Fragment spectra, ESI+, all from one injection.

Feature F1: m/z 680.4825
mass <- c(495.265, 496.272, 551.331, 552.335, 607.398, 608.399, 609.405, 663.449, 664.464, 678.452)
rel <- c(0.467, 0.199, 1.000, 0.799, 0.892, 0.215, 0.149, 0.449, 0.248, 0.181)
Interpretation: Likely Tris(2,4-di-tert-butylphenyl)phosphate, CC(C)(C)c1ccc(OP(=O)(Oc2ccc(C(C)(C)C)cc2C(C)(C)C)Oc2ccc(C(C)(C)C)cc2C(C)(C)C)c(C(C)(C)C)c1 (C42H63O4P, [M+NH4]+). tR 12.9 min.
Chance of each structure for C42H63O4P [M+NH4]+: Tris(2,4-di-tert-butylphenyl)phosphate, CC(C)(C)c1ccc(OP(=O)(Oc2ccc(C(C)(C)C)cc2C(C)(C)C)Oc2ccc(C(C)(C)C)cc2C(C)(C)C)c(C(C)(C)C)c1, p=0.75; none of these, p=0.25
Peaks: 663.449 C42H64O4P+; 551.331 C34H48O4P+; 495.265 C30H40O4P+

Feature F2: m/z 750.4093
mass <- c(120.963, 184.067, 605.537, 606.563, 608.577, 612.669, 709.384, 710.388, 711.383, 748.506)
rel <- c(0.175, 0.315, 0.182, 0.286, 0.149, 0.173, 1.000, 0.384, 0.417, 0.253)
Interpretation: Unknown. tR 11.3 min.

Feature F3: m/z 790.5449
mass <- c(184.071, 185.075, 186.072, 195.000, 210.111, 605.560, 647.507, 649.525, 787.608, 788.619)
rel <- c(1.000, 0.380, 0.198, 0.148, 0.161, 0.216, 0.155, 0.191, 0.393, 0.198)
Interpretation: Ion formula probably C45H77NO8P+. This scan alone may not settle the call. tR 11.8 min.

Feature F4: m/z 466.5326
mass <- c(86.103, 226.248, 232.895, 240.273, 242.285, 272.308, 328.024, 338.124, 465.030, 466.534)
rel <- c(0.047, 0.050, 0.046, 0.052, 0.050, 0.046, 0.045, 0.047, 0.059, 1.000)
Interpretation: Ion formula probably C32H68N+. This scan alone may not settle the call. tR 12.7 min.

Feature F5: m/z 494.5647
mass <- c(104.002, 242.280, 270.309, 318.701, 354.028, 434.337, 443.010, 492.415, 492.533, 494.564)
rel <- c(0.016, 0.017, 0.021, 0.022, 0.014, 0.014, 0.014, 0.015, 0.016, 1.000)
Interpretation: Ion formula probably C34H72N+. This scan alone may not settle the call. tR 13.0 min.

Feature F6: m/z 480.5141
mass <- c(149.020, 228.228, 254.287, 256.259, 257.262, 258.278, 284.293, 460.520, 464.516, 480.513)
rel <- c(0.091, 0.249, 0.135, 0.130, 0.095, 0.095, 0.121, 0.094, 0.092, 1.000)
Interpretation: Ion formula probably C32H66NO+. This scan alone may not settle the call. tR 11.4 min.

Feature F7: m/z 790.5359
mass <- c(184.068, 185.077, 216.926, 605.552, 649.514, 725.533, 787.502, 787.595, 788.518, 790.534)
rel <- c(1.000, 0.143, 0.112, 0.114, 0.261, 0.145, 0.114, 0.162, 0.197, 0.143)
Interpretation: Ion formula probably C45H77NO8P+. tR 12.4 min.

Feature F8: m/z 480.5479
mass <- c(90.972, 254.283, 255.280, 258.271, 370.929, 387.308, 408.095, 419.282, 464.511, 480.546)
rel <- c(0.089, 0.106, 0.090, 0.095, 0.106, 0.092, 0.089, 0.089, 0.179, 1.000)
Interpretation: Ion formula probably C33H70N+. This scan alone may not settle the call. tR 12.8 min.

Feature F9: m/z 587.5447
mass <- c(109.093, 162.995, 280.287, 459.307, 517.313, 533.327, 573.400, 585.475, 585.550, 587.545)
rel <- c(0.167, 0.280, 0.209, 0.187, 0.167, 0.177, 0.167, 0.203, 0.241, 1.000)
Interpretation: Ion formula probably C36H72N2NaO2+. Another ion of the same compound would help confirm this. Some main peaks are unassigned, so the spectrum may be mixed. tR 11.5 min.

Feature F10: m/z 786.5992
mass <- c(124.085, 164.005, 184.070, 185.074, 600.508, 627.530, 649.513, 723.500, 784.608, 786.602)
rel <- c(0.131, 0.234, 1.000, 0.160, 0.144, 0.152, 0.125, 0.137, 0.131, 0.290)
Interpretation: Ion formula probably C44H85NO8P+. tR 12.4 min.

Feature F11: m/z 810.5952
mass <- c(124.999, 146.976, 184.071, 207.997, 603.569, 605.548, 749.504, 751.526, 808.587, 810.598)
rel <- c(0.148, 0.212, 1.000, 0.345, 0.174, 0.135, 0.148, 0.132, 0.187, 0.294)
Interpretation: Ion formula probably C46H85NO8P+. tR 11.6 min.

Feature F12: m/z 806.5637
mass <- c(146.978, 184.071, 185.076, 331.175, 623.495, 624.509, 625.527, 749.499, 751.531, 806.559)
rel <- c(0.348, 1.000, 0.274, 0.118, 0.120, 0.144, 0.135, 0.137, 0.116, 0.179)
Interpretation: A weak lead: PC 38:6, C46H80NO8P, [M+H]+. This scan alone may not settle the call. tR 11.3 min.
Peaks: 806.559 C46H81NO8P+ precursor; 751.531 C43H76O8P+

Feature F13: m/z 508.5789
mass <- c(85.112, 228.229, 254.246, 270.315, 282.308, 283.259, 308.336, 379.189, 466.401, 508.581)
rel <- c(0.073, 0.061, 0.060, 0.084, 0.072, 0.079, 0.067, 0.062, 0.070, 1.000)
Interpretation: Ion formula probably C35H74N+. This scan alone may not settle the call. tR 11.3 min.

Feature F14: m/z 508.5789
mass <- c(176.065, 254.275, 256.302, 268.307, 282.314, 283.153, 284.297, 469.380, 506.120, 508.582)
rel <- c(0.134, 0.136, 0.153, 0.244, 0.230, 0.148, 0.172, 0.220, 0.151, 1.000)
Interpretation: Ion formula probably C35H74N+. This scan alone may not settle the call. Some main peaks are unassigned, so the spectrum may be mixed. tR 12.0 min.

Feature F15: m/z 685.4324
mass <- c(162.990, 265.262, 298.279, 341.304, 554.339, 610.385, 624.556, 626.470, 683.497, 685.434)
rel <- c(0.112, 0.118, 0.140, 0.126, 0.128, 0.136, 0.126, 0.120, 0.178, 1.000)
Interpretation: Ion formula probably C42H63NaO4P+. Another ion of the same compound would help confirm this. tR 12.9 min.

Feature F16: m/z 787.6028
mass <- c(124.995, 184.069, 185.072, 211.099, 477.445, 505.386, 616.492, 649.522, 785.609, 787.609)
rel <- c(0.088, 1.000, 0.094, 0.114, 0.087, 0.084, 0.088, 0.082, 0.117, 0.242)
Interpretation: Ion formula probably C43H84N2O8P+. This scan alone may not settle the call. tR 12.0 min.

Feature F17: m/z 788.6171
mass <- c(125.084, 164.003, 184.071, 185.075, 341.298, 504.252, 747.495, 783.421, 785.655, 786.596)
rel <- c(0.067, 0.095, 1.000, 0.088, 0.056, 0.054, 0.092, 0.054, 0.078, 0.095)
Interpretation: Likely the lipid PC 36:1 (C44H86NO8P, [M+H]+). tR 11.5 min.

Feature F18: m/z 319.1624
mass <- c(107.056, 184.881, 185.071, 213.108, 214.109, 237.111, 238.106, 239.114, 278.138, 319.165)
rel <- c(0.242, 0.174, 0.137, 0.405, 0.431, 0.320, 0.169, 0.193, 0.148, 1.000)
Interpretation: No annotation. tR 13.2 min.

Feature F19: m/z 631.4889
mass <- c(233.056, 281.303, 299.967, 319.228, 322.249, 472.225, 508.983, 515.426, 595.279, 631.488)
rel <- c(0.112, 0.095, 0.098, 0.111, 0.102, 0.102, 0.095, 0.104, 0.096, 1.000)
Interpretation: Ion formula probably C39H67O6+. This scan alone may not settle the call. tR 11.7 min.

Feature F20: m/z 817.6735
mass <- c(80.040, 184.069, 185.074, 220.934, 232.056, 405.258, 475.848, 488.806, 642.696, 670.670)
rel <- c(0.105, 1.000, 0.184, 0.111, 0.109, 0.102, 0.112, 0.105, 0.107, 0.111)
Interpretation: Ion formula probably C46H94N2O7P+. This scan alone may not settle the call. tR 13.5 min.

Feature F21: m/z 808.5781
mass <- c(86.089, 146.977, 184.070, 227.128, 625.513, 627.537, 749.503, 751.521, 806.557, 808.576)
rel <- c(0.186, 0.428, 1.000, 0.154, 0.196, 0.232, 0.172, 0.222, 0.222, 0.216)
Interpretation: Ion formula probably C46H83NO8P+. This scan alone may not settle the call. tR 11.4 min.

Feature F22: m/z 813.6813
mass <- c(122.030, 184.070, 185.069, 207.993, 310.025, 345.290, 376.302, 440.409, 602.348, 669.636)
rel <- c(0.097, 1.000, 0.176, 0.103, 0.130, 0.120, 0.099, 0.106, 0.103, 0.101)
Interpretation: Ion formula probably C47H94N2O6P+. tR 13.4 min.

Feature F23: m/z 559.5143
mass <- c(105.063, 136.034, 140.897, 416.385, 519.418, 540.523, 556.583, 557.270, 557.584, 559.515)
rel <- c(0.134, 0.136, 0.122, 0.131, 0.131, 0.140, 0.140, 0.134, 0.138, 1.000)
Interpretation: Ion formula probably C34H68N2NaO2+. Another ion of the same compound would help confirm this. tR 11.1 min.

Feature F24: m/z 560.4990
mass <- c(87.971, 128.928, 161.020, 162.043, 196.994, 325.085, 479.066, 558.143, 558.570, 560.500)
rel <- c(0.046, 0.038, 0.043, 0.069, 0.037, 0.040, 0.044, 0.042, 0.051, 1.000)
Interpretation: The ion is C34H67NNaO3+. Another ion of the same compound would help confirm this. tR 12.6 min.

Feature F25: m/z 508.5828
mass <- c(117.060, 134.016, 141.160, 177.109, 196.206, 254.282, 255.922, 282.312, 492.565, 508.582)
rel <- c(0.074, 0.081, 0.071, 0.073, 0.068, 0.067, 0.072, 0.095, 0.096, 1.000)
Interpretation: Ion formula probably C35H74N+. This scan alone may not settle the call. tR 12.5 min.

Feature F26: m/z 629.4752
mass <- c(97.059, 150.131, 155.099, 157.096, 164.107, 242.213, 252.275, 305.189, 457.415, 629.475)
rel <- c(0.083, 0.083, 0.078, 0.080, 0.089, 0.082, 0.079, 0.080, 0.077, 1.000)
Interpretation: Ion formula probably C37H66NaO6+. Another ion of the same compound would help confirm this. tR 11.2 min.

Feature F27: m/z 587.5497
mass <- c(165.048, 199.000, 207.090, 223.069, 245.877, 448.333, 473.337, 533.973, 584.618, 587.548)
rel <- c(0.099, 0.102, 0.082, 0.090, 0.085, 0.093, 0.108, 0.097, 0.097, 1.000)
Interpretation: The ion is C36H72N2NaO2+. Another ion of the same compound would help confirm this. tR 11.0 min.

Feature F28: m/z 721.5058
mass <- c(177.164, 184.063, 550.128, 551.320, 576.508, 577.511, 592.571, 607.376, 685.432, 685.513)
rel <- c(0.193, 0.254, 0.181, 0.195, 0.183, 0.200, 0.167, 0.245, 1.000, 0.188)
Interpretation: Ion formula probably C44H70N2O4P+. Another ion of the same compound would help confirm this. tR 13.0 min.

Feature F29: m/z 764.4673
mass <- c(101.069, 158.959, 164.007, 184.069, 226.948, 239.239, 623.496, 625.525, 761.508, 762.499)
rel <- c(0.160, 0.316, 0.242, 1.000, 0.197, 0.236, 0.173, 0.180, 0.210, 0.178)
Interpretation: Ion formula probably C34H70NO17+. The call may need more than this one scan. Some main peaks are unassigned, so the spectrum may be mixed. tR 12.7 min.

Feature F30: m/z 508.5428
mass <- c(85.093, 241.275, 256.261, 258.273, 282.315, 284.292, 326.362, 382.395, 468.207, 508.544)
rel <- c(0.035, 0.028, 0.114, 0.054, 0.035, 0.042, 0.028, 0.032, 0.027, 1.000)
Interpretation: Ion formula probably C34H70NO+. This scan alone may not settle the call. tR 13.0 min.

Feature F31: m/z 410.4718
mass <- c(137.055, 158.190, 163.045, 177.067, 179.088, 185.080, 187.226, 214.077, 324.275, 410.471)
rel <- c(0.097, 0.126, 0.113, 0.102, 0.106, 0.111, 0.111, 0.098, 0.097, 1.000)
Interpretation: Ion formula probably C28H60N+. This scan alone may not settle the call. tR 11.1 min.

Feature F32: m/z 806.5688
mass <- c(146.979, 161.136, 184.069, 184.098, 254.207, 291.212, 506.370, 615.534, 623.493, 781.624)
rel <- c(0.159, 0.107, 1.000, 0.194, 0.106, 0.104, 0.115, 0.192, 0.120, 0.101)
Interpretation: Ion formula probably C46H81NO8P+. tR 11.9 min.

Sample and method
Source given for the study: Homo sapiens
MS platform: maXis
Preparation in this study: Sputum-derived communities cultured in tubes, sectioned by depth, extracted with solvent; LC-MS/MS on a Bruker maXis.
Sample metadata: material: sputum culture section; treatment: tobramycin
Study: 3D WinCF Tubes
